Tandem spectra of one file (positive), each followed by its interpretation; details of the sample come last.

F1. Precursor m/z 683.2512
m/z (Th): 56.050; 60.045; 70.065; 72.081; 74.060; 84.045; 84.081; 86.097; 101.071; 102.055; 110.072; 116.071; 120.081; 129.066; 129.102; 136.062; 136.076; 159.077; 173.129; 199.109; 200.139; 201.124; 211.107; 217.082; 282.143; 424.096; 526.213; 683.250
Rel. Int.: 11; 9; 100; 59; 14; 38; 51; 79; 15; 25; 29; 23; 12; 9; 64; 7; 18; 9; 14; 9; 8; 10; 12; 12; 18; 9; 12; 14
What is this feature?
Small ions: 129.066 C5H9N2O2+, 120.081 C8H10N+, 116.071 C5H10NO2+, 102.055 C4H8NO2+, 101.071 C4H9N2O+, 86.097 C5H12N+, 84.081 C5H10N+, 84.045 C4H6NO+, 74.060 C3H8NO+, 72.081 C4H10N+, 70.065 C4H8N+, 60.045 C2H6NO+, 56.050 C3H6N+. Often a marker: 86.097 (leucine or isoleucine immonium), 84.081 (lysine or pipecolate immonium), 84.045 (glutamate or glutamine fragment); isomers are possible. Formula: undetermined. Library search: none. tR 97 s.

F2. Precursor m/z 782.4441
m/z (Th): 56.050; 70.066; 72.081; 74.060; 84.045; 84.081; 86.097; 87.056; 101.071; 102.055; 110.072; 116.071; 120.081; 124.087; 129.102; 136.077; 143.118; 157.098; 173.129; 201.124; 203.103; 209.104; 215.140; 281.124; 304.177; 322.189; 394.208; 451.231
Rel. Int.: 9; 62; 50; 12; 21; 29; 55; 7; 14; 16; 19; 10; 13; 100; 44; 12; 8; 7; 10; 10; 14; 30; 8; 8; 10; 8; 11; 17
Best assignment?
Small ions: 143.118 C7H15N2O+, 120.081 C8H10N+, 116.071 C5H10NO2+, 102.055 C4H8NO2+, 101.071 C4H9N2O+, 87.056 C3H7N2O+, 86.097 C5H12N+, 84.081 C5H10N+, 84.045 C4H6NO+, 74.060 C3H8NO+, 72.081 C4H10N+, 70.066 C4H8N+, 56.050 C3H6N+. Often a marker: 86.097 (leucine or isoleucine immonium), 84.081 (lysine or pipecolate immonium), 84.045 (glutamate or glutamine fragment); isomers are possible. Formula: undetermined. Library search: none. tR 102 s.

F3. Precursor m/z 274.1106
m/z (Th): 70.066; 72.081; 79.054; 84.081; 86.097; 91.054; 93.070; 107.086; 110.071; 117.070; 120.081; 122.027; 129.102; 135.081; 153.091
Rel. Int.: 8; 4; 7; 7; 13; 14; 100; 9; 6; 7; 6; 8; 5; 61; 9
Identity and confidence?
Likely formula C12H19NO4S ([M+H]+, ion C12H20NO4S+). Estimated probability 0.83. tR 114 s.
Fragment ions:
153.091 C9H13O2+
135.081 C9H11O+
122.027 C3H8NO2S+
120.081 C8H10N+
117.070 C9H9+
107.086 C8H11+
93.070 C7H9+
91.054 C7H7+
86.097 C5H12N+
84.081 C5H10N+
79.054 C6H7+
72.081 C4H10N+
70.066 C4H8N+

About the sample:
Source given for the study: environmental samples
MS platform: Q Exactive
Preparation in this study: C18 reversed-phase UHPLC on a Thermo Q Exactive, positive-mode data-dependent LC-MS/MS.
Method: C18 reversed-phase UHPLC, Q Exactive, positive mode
Project: EMP 500 Metabolomics
MassIVE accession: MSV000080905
